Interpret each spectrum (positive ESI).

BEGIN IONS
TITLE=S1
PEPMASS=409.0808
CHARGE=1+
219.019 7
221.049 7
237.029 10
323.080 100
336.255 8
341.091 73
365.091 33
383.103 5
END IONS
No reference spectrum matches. Tentative formulas, best first: C15H23O9P2+ (score 0.43, explains 83%); C16H17N4O7S+ (score 0.28, explains 83%); C20H19NaO6P+ (score 0.18, explains 83%). Precursor loses CO2 to 365.091, C3H2O3 to 323.080. RT 4.9 min.

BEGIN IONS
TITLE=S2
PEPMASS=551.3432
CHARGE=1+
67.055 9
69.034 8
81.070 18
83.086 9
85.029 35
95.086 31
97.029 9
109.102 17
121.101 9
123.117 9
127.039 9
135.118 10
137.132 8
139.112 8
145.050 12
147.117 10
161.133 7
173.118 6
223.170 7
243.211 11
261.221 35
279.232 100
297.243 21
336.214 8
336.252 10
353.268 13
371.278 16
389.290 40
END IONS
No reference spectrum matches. Tentative formulas, best first: C27H51O11+ (score 0.78, explains 100%). Top candidate: [M+H]+ of C27H50O11. Assuming C27H51O11+: fragment formulas: 389.290 C21H41O6+, 371.278 C21H39O5+, 353.268 C21H37O4+, 297.243 C18H33O3+, 279.232 C18H31O2+, 261.221 C18H29O+, 243.211 C18H27+, 223.170 C14H23O2+, 173.118 C9H17O3+, 161.133 C12H17+, 147.117 C11H15+, 145.050 C6H9O4+, 139.112 C9H15O+, 137.132 C10H17+, 135.118 C10H15+, 127.039 C6H7O3+, 123.117 C9H15+, 121.101 C9H13+, 109.102 C8H13+, 97.029 C5H5O2+, 95.086 C7H11+, 85.029 C4H5O2+, 83.086 C6H11+, 81.070 C6H9+, 69.034 C4H5O+, 67.055 C5H7+. Precursor loses C6H10O5 to 389.290, C6H12O6 to 371.278. RT 5.0 min.

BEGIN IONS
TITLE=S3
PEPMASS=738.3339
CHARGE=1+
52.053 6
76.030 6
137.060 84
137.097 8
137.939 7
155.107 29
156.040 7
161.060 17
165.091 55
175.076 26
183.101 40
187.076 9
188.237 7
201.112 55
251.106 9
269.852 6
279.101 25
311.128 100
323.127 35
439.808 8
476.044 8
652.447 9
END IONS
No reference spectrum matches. Tentative formulas, best first: C36H52NO15+ (score 0.55, explains 80%). Top candidate: [M+NH4]+ of C36H48O15. Assuming C36H52NO15+: main product ions: 323.127 C20H19O4+, 311.128 C19H19O4+, 279.101 C18H15O3+, 251.106 C17H15O2+, 201.112 C10H17O4+, 187.076 C12H11O2+, 183.101 C10H15O3+, 175.076 C11H11O2+, 165.091 C10H13O2+, 161.060 C10H9O2+, 155.107 C9H15O2+, 137.097 C9H13O+, 137.060 C8H9O2+. RT 5.2 min.

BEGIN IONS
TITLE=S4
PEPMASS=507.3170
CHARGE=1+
55.055 10 C4H7+
69.034 10 C4H5O+
69.071 22 C5H9+
81.071 14 C6H9+
83.086 16 C6H11+
85.029 36 C4H5O2+
87.045 9
95.087 20 C7H11+
97.029 17 C5H5O2+
97.102 22 C7H13+
99.045 8 C5H7O2+
109.029 9 C6H5O2+
109.102 8 C8H13+
111.117 9 C8H15+
121.102 21 C9H13+
123.117 14 C9H15+
127.040 25 C6H7O3+
135.117 31 C10H15+
145.050 15 C6H9O4+
201.075 9 C9H13O5+
217.196 27 C16H25+
235.206 28 C16H27O+
253.217 15 C16H29O2+
289.055 24
309.244 16 C19H33O3+
327.254 100 C19H35O4+
336.194 18
345.263 41 C19H37O5+
END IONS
Best ion formula, uncertain: C25H47O10+. RT 5.2 min.

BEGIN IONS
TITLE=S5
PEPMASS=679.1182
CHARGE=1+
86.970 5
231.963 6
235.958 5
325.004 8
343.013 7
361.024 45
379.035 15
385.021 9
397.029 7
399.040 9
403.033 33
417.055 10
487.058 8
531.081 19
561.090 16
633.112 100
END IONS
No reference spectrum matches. Tentative formulas, best first: C34H28N2NaO8S2+ (score 0.08, explains 100%). Precursor loses CH2O2 to 633.112. RT 4.5 min.

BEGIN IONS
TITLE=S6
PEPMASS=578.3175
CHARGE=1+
85.029 14 C4H5O2+
91.947 6
131.086 7 C10H11+
145.101 38 C11H13+
163.112 9 C11H15O+
167.200 6
191.179 12 C14H23+
201.164 100 C15H21+
206.762 6
219.174 97 C15H23O+
331.072 6
336.327 16 C22H42NO+
END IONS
Best ion formula, uncertain: C27H48NO12+. RT 5.2 min.

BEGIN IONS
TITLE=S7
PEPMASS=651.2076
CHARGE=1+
123.044 57 C7H7O2+
127.039 100 C6H7O3+
135.044 39 C8H7O2+
139.039 60 C7H7O3+
151.039 17 C8H7O3+
155.034 8 C7H7O4+
163.039 78 C9H7O3+
179.034 8 C9H7O4+
245.045 16 C13H9O5+
247.060 54 C13H11O5+
257.044 10 C14H9O5+
259.061 10 C14H11O5+
261.075 12 C14H13O5+
263.055 7 C13H11O6+
271.060 60 C15H11O5+
275.055 13 C14H11O6+
283.060 10 C16H11O5+
287.055 86 C15H11O6+
289.070 65 C15H13O6+
299.055 8 C16H11O6+
301.071 13 C16H13O6+
303.050 6 C15H11O7+
347.112 8 C18H19O7+
379.080 8 C21H15O7+
407.076 39 C22H15O8+
409.091 46 C22H17O8+
419.074 7
425.085 20 C22H17O9+
END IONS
C34H35O13+; most likely C34H34O13 as [M+H]+. No structure assigned. This scan alone may not settle the call. RT 5.3 min.

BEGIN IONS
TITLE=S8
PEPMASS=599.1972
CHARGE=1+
107.049 100 C7H7O+
217.049 13 C12H9O4+
235.060 14 C12H11O5+
259.060 24 C14H11O5+
277.071 16 C14H13O6+
301.071 29 C16H13O6+
311.090 15 C18H15O5+
329.102 33 C18H17O6+
341.102 37 C19H17O6+
353.102 58
365.102 39
377.102 16
383.112 61
395.113 79
407.112 63
413.124 26
419.112 58 C24H19O7+
425.124 28
431.134 64 C22H23O9+
443.134 18
449.123 41 C25H21O8+
461.123 35
467.133 22 C25H23O9+
479.134 32 C26H23O9+
485.144 13 C25H25O10+
491.134 13
497.145 32 C26H25O10+
509.145 17 C27H25O10+
END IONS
[M+H]+ of C27H34O15; best candidate, uncertain: Phloretin + C-Hex, C-Hex, O=C(CCc1ccc(O)cc1)c1c(O)c(C2OC(CO)C(O)C(O)C2O)c(O)c(C2OC(CO)C(O)C(O)C2O)c1O. Likely class: Linear 1,3-diarylpropanoids. RT 4.4 min.
Ranked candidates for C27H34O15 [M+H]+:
- Phloretin + C-Hex, C-Hex, O=C(CCc1ccc(O)cc1)c1c(O)c(C2OC(CO)C(O)C(O)C2O)c(O)c(C2OC(CO)C(O)C(O)C2O)c1O: 52%
- O=C(CCc1cc(C2OC(CO)C(O)C(O)C2O)c(O)c(C2OC(CO)C(O)C(O)C2O)c1)c1c(O)cc(O)cc1O: 3%
- something else: 45%

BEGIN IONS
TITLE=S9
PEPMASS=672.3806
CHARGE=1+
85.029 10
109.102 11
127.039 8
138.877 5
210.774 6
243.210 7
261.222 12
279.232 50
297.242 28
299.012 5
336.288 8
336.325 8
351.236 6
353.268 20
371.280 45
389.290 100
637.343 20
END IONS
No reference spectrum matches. Tentative formulas, best first: C30H58NO15+ (score 0.71, explains 85%). Top candidate: [M+NH4]+ of C30H54O15. Assuming C30H58NO15+: fragment formulas: 637.343 C30H53O14+, 389.290 C21H41O6+, 371.280 C21H39O5+, 353.268 C21H37O4+, 336.325 C22H42NO+, 297.242 C18H33O3+, 279.232 C18H31O2+, 261.222 C18H29O+, 243.210 C18H27+, 127.039 C6H7O3+, 109.102 C8H13+, 85.029 C4H5O2+. Precursor loses H2O + NH3 to 637.343. RT 5.3 min.

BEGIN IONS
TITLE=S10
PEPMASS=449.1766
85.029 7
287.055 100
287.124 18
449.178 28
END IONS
Composition C21H30NaO9+; not identified further. This scan alone may not settle the call. RT 4.6 min.

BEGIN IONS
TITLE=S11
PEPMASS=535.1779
287.055 100 C15H11O6+
367.136 11 C16H24NaO8+
535.179 87 C24H32NaO12+ precursor
END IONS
Best ion formula, uncertain: C24H32NaO12+. RT 5.2 min.

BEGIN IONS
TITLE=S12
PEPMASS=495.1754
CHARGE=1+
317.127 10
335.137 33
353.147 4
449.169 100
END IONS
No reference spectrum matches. Tentative formulas, best first: C26H27N2O8+ (score 0.66, explains 89%); C22H33NaO9P+ (score 0.25, explains 85%). Top candidate: [M+H]+ of C26H26N2O8. Precursor loses CH2O2 to 449.169. RT 4.8 min.

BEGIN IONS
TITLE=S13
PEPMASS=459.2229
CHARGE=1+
93.105 4
95.086 8 C7H11+
107.086 5 C8H11+
109.102 34 C8H13+
119.086 17 C9H11+
123.080 6 C8H11O+
133.101 8 C10H13+
135.117 44 C10H15+
137.096 8 C9H13O+
175.148 30 C13H19+
193.159 53 C13H21O+
211.169 100 C13H23O2+
336.314 10
351.089 4
409.370 6
END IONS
[M+H]+ of C22H34O10; a weak lead is CC1=CC(=O)CC(C)(C)C1CCC(C)OC1OC(COC(=O)CC(=O)O)C(O)C(O)C1O or something close to it. Likely class: Fatty Acyls. RT 5.2 min.
Ranked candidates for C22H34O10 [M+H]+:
- CC1=CC(=O)CC(C)(C)C1CCC(C)OC1OC(COC(=O)CC(=O)O)C(O)C(O)C1O: 68%
- something else: 32%

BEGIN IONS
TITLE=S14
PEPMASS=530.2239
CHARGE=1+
109.029 7 C6H5O2+
137.096 26 C9H13O+
155.107 8 C9H15O2+
165.091 100 C10H13O2+
183.102 9 C10H15O3+
201.112 8 C10H17O4+
309.133 28 C16H21O6+
327.145 9 C16H23O7+
END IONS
Best ion formula, uncertain: C24H36NO12+. RT 5.2 min.

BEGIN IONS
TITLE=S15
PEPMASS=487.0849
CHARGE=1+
185.041 12 C6H10NaO5+
229.229 3
324.026 7 C15H9NaO7+•
325.032 26 C15H10NaO7+
331.712 3
336.093 6
336.130 5
372.235 3
487.084 100 C21H20NaO12+ precursor
END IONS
[M+Na]+ of C21H20O12; a weak lead is Hyperoside, O=c1c(OC2OC(CO)C(O)C(O)C2O)c(-c2ccc(O)c(O)c2)oc2cc(O)cc(O)c12 or something close to it. Likely class: Flavonoids. RT 4.5 min.
Ranked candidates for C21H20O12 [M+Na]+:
- Hyperoside, O=c1c(OC2OC(CO)C(O)C(O)C2O)c(-c2ccc(O)c(O)c2)oc2cc(O)cc(O)c12: 62%
- Isoquercitroside, O=c1c(OC2OC(C(O)CO)C(O)C2O)c(-c2ccc(O)c(O)c2)oc2cc(O)cc(O)c12: 8%
- something else: 30%

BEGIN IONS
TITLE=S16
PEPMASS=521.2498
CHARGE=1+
137.096 5 C9H13O+
160.076 100 C10H10NO+
165.091 13 C10H13O2+
177.102 24 C10H13N2O+
202.086 10 C12H12NO2+
521.249 33 C26H37N2O9+ precursor
END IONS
Best ion formula, uncertain: C26H37N2O9+. RT 4.5 min.
Ranked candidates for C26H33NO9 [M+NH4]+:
- COC(C(=O)N1C(=O)OC(c2ccccc2)C1C)C(OC(C)=O)C(=O)C=CC(=O)CCCCCCO: 20%
- something else: 80%

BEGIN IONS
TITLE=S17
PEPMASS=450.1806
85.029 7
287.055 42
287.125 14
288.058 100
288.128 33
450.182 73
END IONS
Composition C21H30NaO9+; not identified further. The selected precursor is its M+1 isotope peak. RT 4.6 min.

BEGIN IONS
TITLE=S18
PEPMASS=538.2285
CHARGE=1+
85.029 4 C4H5O2+
137.060 100 C8H9O2+
149.060 6 C9H9O2+
161.060 23 C10H9O2+
175.075 40 C11H11O2+
187.076 9 C12H11O2+
193.086 8 C11H13O3+
199.075 4 C13H11O2+
205.086 9 C12H13O3+
251.106 8 C17H15O2+
279.101 19 C18H15O3+
291.102 8 C19H15O3+
311.128 51 C19H19O4+
323.128 18
329.138 8 C19H21O5+
341.139 12 C20H21O5+
END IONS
[M+NH4]+ of C26H32O11; a weak lead is COc1cc(C2Oc3c(OC)cc(C=CCO)cc3C2COC2OC(CO)C(O)C(O)C2O)ccc1O or something close to it. Likely class: 2-arylbenzofuran flavonoids. RT 4.4 min.
Ranked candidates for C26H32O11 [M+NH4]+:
- Dehydrodiconiferyl alcohol 4-O-beta-D-glucopyranoside, COc1cc(C2Oc3c(OC)cc(C=CCO)cc3C2CO)ccc1OC1OC(CO)C(O)C(O)C1O: 30%
- COc1cc(C2Oc3c(OC)cc(C=CCO)cc3C2COC2OC(CO)C(O)C(O)C2O)ccc1O: 5%
- COc1cc(C2Oc3c(OC)cc(C=CCOC4OC(CO)C(O)C(O)C4O)cc3C2CO)ccc1O: 5%
- something else: 60%

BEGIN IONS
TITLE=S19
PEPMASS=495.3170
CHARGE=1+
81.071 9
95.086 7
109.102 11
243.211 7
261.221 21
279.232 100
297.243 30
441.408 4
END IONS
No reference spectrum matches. Tentative formulas, best first: C25H43N4O6+ (score 0.14, explains 85%). Low-mass fragments fit 109.102 C8H13+, 95.086 C7H11+, 81.071 C6H9+. RT 5.3 min.

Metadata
Organism or sample type: Ficus mexicana
Acquired on: Orbitrap Fusion
This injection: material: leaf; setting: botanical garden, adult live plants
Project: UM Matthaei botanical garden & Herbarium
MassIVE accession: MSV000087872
